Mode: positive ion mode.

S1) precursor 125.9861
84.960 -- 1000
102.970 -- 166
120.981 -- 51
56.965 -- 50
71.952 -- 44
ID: Likely calcium adduct ion: CaC3H4NO2+. Confidence 0.65. Elutes at 327 s.

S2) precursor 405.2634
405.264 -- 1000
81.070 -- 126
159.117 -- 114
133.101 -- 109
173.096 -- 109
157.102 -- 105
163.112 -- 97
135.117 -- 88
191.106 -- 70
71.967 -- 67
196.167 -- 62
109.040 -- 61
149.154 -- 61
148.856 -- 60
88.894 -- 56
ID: Best ion formula, uncertain: C24H37O5+. Confidence 0.76. Elutes at 314 s.
Fragment ions: m/z 405.264 precursor; m/z 191.106 C12H15O2+; m/z 173.096 C12H13O+; m/z 163.112 C11H15O+; m/z 159.117 C12H15+; m/z 157.102 C12H13+; m/z 135.117 C10H15+; m/z 133.101 C10H13+; m/z 81.070 C6H9+
Chance of each structure for C24H36O5 [M+H]+: COCC12CCC(OC(C)=O)CC1=CCC1C2CCC2(C)C(OC(C)=O)CCC12, p=13%; CC(=O)OC1CCC2(C)C(=CC(C)(O)C3C2CCC2(C)C(OC(C)=O)CCC32)C1, p=9%; CC(=O)OC1C=C2CC(O)CC(C)C2(C)C2CCC3(C)C(OC(C)=O)CCC3C12, p=7%; other, p=71%

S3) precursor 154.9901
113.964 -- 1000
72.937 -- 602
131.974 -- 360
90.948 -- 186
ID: Reads as inorganic or metal-containing ion. Confidence 0.80. Elutes at 320 s.

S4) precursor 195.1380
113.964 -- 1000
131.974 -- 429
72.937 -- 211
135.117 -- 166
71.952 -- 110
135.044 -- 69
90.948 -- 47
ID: Ion C12H19O2+, likely [M+H]+ of C12H18O2; structure open. Some main peaks are unassigned, so the spectrum may be mixed. Elutes at 309 s.

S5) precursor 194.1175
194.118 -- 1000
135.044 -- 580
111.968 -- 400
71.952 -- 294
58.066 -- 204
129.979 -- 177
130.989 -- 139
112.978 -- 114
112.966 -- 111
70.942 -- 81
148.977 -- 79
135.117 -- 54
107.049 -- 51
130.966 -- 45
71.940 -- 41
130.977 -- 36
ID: Ion C11H16NO2+, likely [M]+ of C11H16NO2; structure open. Elutes at 322 s.

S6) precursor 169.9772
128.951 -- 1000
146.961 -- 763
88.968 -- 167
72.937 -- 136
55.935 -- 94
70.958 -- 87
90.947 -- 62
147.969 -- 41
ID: Reads as inorganic or metal-containing ion. Confidence 0.80. Elutes at 322 s.

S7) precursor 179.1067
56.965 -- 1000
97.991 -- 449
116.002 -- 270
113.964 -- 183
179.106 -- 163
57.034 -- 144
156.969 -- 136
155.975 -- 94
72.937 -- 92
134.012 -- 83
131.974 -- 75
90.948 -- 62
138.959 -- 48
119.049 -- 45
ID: Composition C11H15O2+; not identified further. A better scan would help confirm this. Some main peaks are unassigned, so the spectrum may be mixed. Elutes at 304 s.

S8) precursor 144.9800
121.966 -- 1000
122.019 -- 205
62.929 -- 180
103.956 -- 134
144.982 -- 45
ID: Reads as inorganic or metal-containing ion. Confidence 0.80. Elutes at 329 s.

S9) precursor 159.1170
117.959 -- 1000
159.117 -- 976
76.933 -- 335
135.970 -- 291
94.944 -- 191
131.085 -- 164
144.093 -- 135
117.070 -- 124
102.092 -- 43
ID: Composition C12H15+; not identified further. A better scan would help confirm this. Elutes at 317 s.

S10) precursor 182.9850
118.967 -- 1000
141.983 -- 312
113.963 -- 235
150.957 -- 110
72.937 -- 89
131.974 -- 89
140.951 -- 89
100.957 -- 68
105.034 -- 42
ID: Reads as inorganic or metal-containing ion. Confidence 0.80. Elutes at 324 s.

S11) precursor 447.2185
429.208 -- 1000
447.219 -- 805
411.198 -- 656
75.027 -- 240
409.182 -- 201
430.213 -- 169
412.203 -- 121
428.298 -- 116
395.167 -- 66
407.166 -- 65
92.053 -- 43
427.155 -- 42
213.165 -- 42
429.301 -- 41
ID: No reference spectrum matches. No confident formula. Losses from the precursor: H2O to 429.208, 2 H2O to 411.198. Elutes at 308 s.

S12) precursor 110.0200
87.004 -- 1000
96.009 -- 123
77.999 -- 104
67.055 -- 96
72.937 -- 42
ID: Likely magnesium adduct ion: MgC2H4N3O+. A better scan would help confirm this. Confidence 0.90. Elutes at 322 s.

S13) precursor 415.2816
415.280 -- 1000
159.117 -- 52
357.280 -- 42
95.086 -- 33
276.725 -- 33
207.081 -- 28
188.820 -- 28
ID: Ion C24H40NaO4+, likely [M+Na]+ of C24H40O4; structure open. Confidence 0.82. Elutes at 306 s.
Fragment ions: m/z 415.280 precursor; m/z 357.280 C24H37O2+ (H3NaO2 lost); m/z 159.117 C12H15+; m/z 95.086 C7H11+
Chance of each structure for C24H40O4 [M+Na]+: Deoxycholic acid, CC(CCC(=O)O)C1CCC2C3CCC4CC(O)CCC4(C)C3CC(O)C12C, p=33%; CC(CCC(=O)O)C1CCC2C3C(O)C(O)C4CCCCC4(C)C3CCC12C, p=4%; other, p=63%

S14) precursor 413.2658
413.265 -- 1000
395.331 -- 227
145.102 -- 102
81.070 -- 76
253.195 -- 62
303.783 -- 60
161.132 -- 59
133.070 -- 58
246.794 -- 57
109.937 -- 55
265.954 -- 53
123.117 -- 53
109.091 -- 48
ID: Composition C24H38NaO4+; not identified further. A better scan would help confirm this. Elutes at 329 s.

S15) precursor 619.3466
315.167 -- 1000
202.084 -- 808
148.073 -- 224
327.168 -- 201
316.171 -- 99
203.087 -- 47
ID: [M+Na]+ of C33H48N4O6, probably Stercobilinogen, CCC1C(=O)NC(Cc2[nH]c(Cc3[nH]c(CC4NC(=O)C(C)C4CC)c(C)c3CCC(=O)O)c(CCC(=O)O)c2C)C1C. Confidence 0.77. Elutes at 309 s.
Fragment ions: m/z 202.084 C10H13NNaO2+; m/z 148.073 C7H11NNaO+
Chance of each structure for C33H48N4O6 [M+Na]+: Stercobilinogen, CCC1C(=O)NC(Cc2[nH]c(Cc3[nH]c(CC4NC(=O)C(C)C4CC)c(C)c3CCC(=O)O)c(CCC(=O)O)c2C)C1C, p=77%; other, p=23%

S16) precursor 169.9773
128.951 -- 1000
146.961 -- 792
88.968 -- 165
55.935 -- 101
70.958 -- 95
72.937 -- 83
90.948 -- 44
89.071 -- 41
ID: Reads as inorganic or metal-containing ion. Confidence 0.80. Elutes at 300 s.

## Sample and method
Sample origin: Rattus
Mass spectrometer: Q Exactive
Preparation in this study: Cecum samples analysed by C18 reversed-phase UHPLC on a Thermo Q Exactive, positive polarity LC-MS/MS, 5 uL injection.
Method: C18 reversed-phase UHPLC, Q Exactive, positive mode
Material: cecum
Data set: SEED - Rat Cecum
Keywords: SEED, CMI, rat, cecum
MassIVE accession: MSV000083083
